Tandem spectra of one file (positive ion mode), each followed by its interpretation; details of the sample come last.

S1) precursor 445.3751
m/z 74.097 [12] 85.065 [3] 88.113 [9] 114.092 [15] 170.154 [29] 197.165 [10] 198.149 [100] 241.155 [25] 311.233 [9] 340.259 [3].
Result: Low-mass fragments fit 170.154 C10H20NO+, 114.092 C6H12NO+, 88.113 C5H14N+, 74.097 C4H12N+. Formula: undetermined. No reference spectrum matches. RT 309 s.

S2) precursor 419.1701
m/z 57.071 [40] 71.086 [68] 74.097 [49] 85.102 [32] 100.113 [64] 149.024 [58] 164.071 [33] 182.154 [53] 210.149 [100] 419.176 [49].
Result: Composition C22H27O8+; not identified further. This scan alone may not settle the call. RT 311 s.

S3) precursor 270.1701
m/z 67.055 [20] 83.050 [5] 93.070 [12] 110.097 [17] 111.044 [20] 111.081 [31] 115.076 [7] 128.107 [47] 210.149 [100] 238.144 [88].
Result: Likely formula C14H23NO4 ([M+H]+, ion C14H24NO4+). RT 313 s.
Assigned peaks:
238.144 C13H20NO3+ (loss of CH4O)
210.149 C12H20NO2+ (loss of C2H4O2)
128.107 C7H14NO+ (loss of C7H10O3)
115.076 C6H11O2+ (loss of C8H13NO2)
111.081 C7H11O+ (loss of C7H13NO3)
111.044 C6H7O2+ (loss of C8H17NO2)
110.097 C7H12N+ (loss of C7H12O4)
93.070 C7H9+ (loss of C7H15NO4)
83.050 C5H7O+ (loss of C9H17NO3)
67.055 C5H7+

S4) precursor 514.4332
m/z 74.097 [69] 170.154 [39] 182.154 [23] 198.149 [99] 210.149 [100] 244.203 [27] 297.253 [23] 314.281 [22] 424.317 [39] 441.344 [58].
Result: Low-mass fragments fit 74.097 C4H12N+. Formula: undetermined. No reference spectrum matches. RT 313 s.

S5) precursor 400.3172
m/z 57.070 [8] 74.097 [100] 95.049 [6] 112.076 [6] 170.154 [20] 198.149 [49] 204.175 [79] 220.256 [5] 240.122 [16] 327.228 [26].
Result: Best ion formula, uncertain: C21H42N3O4+. Another ion of the same compound would help confirm this. RT 306 s.
Assigned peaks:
204.175 C14H22N+ (loss of C7H20N2O4)
198.149 C11H20NO2+
170.154 C10H20NO+
112.076 C6H10NO+
95.049 C6H7O+
74.097 C4H12N+
57.070 C4H9+

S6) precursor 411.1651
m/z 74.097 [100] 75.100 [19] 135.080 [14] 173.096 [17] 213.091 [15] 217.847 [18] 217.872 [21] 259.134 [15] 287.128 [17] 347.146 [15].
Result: Best ion formula, uncertain: C20H27O9+. RT 305 s.
Assigned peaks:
287.128 C17H19O4+ (loss of C3H8O5)
259.134 C16H19O3+ (loss of C4H8O6)
213.091 C14H13O2+ (loss of C6H14O7)
173.096 C12H13O+
135.080 C9H11O+

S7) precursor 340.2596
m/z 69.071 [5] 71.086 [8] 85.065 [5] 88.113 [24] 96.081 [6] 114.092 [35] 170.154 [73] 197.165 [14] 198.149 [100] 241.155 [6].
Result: Best ion formula, uncertain: C18H34N3O3+. RT 307 s.
Assigned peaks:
241.155 C12H21N2O3+ (loss of C6H13N)
198.149 C11H20NO2+ (loss of C7H14N2O)
197.165 C11H21N2O+ (loss of C7H13NO2)
170.154 C10H20NO+ (loss of C8H14N2O2)
114.092 C6H12NO+
96.081 C6H10N+
88.113 C5H14N+
85.065 C5H9O+
71.086 C5H11+
69.071 C5H9+

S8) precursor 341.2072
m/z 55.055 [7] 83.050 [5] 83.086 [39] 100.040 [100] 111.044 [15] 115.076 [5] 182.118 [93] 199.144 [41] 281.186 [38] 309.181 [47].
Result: Likely formula C17H28N2O5 ([M+H]+, ion C17H29N2O5+). RT 305 s.
Assigned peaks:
281.186 C15H25N2O3+ (loss of C2H4O2)
199.144 C10H19N2O2+ (loss of C7H10O3)
182.118 C10H16NO2+ (loss of C7H13NO3)
115.076 C6H11O2+
111.044 C6H7O2+
100.040 C4H6NO2+
83.086 C6H11+
83.050 C5H7O+
55.055 C4H7+

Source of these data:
Source given for the study: environmental samples
Acquired on: Q Exactive HF
Preparation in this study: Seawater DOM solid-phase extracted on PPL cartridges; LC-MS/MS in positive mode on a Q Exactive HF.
Sample: material: seawater dissolved organic matter; method: LC-MS/MS positive mode, Q Exactive HF; setting: incubation experiment E2; extract: PPL solid-phase extraction
Title: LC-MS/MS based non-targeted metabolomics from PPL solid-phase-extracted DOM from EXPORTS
